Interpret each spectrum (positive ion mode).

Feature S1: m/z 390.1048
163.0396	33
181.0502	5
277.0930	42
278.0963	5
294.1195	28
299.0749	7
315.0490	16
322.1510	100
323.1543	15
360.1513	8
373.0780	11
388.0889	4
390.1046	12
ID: Ion formula C15H20NO11+; adduct and structure open. A better scan would help confirm this. Much of the strong signal is not assigned to this ion.

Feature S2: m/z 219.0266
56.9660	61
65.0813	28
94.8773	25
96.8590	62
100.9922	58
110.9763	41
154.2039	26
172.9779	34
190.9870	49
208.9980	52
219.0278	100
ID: Reads as inorganic or metal-containing ion. (p = 0.65).

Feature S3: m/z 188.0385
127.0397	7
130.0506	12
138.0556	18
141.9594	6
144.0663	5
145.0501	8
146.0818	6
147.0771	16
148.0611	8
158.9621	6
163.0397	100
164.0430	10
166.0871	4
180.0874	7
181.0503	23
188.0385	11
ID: Small ions: 130.0506 C5H8NO3+, 127.0397 C6H7O3+.

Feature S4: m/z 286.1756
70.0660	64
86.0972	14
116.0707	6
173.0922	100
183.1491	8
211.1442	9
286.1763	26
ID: Assigned ions: 211.1442 C11H19N2O2+, 173.0922 C7H13N2O3+, 86.0972 C5H12N+, 70.0660 C4H8N+. Tentatively Ile-Pro-Gly, CCC(C)C(N)C(=O)N1CCCC1C(=O)NCC(=O)O or a related isomer (C13H23N3O4, [M+H]+). Likely class: Carboxylic acids and derivatives. (p = 0.51).
Ranked candidates for C13H23N3O4 [M+H]+: Leu-Pro-Gly, CC(C)CC(N)C(=O)N1CCCC1C(=O)NCC(=O)O, p=0.30 | Ile-Pro-Gly, CCC(C)C(N)C(=O)N1CCCC1C(=O)NCC(=O)O, p=0.10 | other, p=0.60

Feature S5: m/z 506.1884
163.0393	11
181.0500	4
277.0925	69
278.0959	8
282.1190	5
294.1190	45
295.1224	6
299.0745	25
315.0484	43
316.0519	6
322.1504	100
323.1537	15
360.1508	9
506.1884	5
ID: Ion formula C21H32NO13+; adduct and structure open. Likely class: Cinnamic acids and derivatives. A better scan would help confirm this. (p = 0.98).

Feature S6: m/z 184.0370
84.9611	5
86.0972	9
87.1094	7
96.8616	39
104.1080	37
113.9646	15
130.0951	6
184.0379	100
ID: Unknown.

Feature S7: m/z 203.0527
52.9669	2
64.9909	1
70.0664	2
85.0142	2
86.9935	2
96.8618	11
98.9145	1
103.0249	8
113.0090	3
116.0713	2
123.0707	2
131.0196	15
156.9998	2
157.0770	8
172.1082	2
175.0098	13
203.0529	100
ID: Small ions: 157.0770 C10H9N2+.

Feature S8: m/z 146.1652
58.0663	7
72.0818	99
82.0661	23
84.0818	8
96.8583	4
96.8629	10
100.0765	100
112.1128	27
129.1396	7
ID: Fragments: 129.1396 C7H17N2+, 72.0818 C4H10N+, 58.0663 C3H8N+. Likely spermidine, NCCCCNCCCN (C7H19N3, [M+H]+). Much of the strong signal is not assigned to this ion.

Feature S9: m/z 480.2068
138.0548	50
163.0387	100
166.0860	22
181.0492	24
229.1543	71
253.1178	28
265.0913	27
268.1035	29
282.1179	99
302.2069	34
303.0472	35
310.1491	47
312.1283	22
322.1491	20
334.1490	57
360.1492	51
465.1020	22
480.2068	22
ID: Neutral losses: C6H10O4 to 334.1490.

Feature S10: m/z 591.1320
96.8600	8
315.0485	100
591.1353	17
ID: Tentative formulas, best first: C25H28NaO15+ 0.59. If right, neutral C25H28O15, [M+Na]+.

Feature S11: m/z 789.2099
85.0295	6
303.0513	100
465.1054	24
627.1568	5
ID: Main product ions: 465.1054 C21H21O12+, 303.0513 C15H11O7+. Likely formula C33H40O22 ([M+H]+, ion C33H41O22+). Likely class: Flavonoids. (p = 1.00).
Ranked candidates for C33H40O22 [M+H]+: O=c1c(OC2OC(CO)C(O)C(O)C2OC2OC(CO)C(O)C(O)C2O)c(-c2ccc(O)c(O)c2)oc2cc(OC3OC(CO)C(O)C(O)C3O)cc(O)c12, p=0.07 | O=c1c(OC2OC(CO)C(O)C(O)C2O)c(-c2ccc(O)c(O)c2)oc2cc(OC3OC(CO)C(OC4OC(CO)C(O)C(O)C4O)C(O)C3O)cc(O)c12, p=0.03 | Quercetin 3-sophorotrioside, O=c1c(OC2OC(CO)C(O)C(O)C2OC2OC(CO)C(O)C(O)C2OC2OC(CO)C(O)C(O)C2O)c(-c2ccc(O)c(O)c2)oc2cc(O)cc(O)c12, p=0.03 | other, p=0.87

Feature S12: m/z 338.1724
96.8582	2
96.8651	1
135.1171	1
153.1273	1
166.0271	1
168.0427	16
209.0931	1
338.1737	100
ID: Likely formula C19H25NO3 ([M+Na]+, ion C19H25NNaO3+). (p = 0.70).

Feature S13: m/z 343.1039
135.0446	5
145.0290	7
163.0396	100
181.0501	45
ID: Main product ions: 181.0501 C9H9O4+, 163.0396 C9H7O3+, 145.0290 C9H5O2+, 135.0446 C8H7O2+. Tentatively Caffeic acid hexoside, O=C(C=Cc1ccc(O)c(O)c1)OC1OC(CO)C(O)C(O)C1O or a related isomer (C15H18O9, [M+H]+). Likely class: Cinnamic acids and derivatives. (p = 0.59).
Ranked candidates for C15H18O9 [M+H]+: Caffeic acid hexoside, O=C(C=Cc1ccc(O)c(O)c1)OC1OC(CO)C(O)C(O)C1O, p=0.59 | Caffeic acid 3-glucoside, O=C(O)C=Cc1ccc(O)c(OC2OC(CO)C(O)C(O)C2O)c1, p=0.04 | other, p=0.37

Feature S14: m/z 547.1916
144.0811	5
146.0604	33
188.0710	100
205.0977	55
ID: Tentative formulas, best first: C26H31N2O11+ 0.09. Small ions: 144.0811 C10H10N+.

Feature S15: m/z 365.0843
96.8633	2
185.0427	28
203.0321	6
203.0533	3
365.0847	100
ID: Main product ions: 203.0533 C6H12NaO6+, 203.0321 C9H8NaO4+, 185.0427 C6H10NaO5+. Likely Caffeic acid hexoside, O=C(C=Cc1ccc(O)c(O)c1)OC1OC(CO)C(O)C(O)C1O or a close isomer (C15H18O9, [M+Na]+). (p = 0.70).
Ranked candidates for C15H18O9 [M+Na]+: Caffeic acid hexoside, O=C(C=Cc1ccc(O)c(O)c1)OC1OC(CO)C(O)C(O)C1O, p=0.32 | Glucocaffeic acid, O=C(O)C=Cc1ccc(OC2OC(CO)C(O)C(O)C2O)c(O)c1, p=0.06 | Caffeic acid 3-glucoside, O=C(O)C=Cc1ccc(O)c(OC2OC(CO)C(O)C(O)C2O)c1, p=0.05 | O=C(O)C(=Cc1ccc(O)cc1)OC1OC(CO)C(O)C(O)C1O, p=0.04 | other, p=0.53

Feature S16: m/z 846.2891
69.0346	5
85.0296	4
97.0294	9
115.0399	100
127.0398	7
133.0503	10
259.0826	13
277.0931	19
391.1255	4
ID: Small ions: 127.0398 C6H7O3+, 115.0399 C5H7O3+, 97.0294 C5H5O2+.

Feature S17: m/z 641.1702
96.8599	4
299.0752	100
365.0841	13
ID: Tentative formulas, best first: C32H33O12S+ 0.37.

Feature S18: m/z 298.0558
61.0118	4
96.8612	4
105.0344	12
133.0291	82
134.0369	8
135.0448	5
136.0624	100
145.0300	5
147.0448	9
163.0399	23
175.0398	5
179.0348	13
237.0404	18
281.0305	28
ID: Assigned ions: 281.0305 C12H9O8+, 163.0399 C9H7O3+, 133.0291 C8H5O2+. Tentative composition C12H12NO8+. (p = 0.60).

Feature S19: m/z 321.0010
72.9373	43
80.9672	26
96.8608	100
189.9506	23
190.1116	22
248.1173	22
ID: Reads as inorganic or metal-containing ion. (p = 0.65).

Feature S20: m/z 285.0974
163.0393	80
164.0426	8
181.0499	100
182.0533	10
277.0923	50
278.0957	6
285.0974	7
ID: Fragment formulas: 181.0499 C9H9O4+, 163.0393 C9H7O3+. Tentative composition C13H17O7+. (p = 0.86).

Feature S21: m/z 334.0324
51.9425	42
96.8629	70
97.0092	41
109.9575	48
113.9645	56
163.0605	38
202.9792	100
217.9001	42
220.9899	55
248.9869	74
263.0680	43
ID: Ion formula C13H13KNO7+; adduct and structure open. Another ion of the same compound would help confirm this. Much of the strong signal is not assigned to this ion.

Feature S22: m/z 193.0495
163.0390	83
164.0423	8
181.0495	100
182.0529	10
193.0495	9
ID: Ion formula C10H9O4+; adduct and structure open. Another ion of the same compound would help confirm this.

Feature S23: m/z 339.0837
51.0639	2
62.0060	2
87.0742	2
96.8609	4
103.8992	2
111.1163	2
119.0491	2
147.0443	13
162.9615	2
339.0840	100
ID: Tentatively Salidroside, OCC1OC(OCCc2ccc(O)cc2)C(O)C(O)C1O or a related isomer (C14H20O7, [M+K]+). Likely class: Organooxygen compounds. Another ion of the same compound would help confirm this. (p = 0.58).

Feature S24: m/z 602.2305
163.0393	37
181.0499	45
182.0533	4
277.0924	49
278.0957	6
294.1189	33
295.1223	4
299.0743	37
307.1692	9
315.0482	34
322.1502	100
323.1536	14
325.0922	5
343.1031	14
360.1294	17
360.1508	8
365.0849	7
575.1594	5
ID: Tentative composition C23H40NO17+. A better scan would help confirm this. (p = 0.86).

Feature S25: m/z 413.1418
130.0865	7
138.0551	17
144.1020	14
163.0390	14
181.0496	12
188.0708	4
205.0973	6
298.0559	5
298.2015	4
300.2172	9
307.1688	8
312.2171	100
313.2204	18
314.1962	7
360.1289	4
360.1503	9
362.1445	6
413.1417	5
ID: Ion formula C15H21N6O8+; adduct and structure open. A better scan would help confirm this. Much of the strong signal is not assigned to this ion.
